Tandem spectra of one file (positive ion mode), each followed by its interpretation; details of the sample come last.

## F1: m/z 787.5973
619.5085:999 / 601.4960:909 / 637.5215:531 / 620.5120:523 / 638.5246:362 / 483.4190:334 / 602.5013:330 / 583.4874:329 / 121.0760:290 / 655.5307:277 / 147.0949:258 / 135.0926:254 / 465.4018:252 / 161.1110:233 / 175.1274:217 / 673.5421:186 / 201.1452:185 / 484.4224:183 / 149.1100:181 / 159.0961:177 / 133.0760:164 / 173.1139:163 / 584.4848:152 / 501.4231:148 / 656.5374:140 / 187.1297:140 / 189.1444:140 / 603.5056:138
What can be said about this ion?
Not annotated. Eluted at 4.8 min.

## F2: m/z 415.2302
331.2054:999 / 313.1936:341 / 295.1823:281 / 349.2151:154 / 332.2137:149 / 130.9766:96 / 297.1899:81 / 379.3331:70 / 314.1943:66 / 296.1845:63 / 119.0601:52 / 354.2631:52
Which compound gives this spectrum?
Formula candidates: C20H35N2O5S+ 0.20. Eluted at 6.6 min.

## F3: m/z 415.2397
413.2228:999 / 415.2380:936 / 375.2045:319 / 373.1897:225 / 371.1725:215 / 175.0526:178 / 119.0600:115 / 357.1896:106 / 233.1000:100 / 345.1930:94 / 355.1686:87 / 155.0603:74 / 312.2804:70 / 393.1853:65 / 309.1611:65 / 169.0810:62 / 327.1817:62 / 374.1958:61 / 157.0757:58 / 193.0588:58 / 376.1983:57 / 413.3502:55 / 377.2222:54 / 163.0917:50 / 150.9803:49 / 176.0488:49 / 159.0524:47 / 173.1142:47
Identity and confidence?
Tentative composition C23H27N8+. Eluted at 4.7 min.

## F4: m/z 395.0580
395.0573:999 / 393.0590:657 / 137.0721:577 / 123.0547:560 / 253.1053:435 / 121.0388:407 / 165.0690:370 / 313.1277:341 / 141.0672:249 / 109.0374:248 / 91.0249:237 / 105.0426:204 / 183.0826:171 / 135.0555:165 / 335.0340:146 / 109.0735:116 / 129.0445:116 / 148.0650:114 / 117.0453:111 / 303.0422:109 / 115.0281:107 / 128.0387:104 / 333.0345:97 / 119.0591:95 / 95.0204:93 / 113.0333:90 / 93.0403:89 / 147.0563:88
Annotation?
Precursor loses C2H4O2 to 335.0340. Eluted at 4.4 min.

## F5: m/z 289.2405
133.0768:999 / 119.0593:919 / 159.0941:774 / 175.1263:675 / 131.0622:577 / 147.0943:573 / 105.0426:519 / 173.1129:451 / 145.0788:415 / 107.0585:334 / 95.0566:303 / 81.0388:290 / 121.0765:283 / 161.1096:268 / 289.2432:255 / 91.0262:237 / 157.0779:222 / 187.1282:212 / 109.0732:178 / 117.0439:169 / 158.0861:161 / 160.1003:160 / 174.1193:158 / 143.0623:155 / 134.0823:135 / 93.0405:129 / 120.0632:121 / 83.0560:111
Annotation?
Not annotated. Eluted at 4.7 min.

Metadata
Species named by the depositors: Rivulariaceae
Acquired on: maXis
This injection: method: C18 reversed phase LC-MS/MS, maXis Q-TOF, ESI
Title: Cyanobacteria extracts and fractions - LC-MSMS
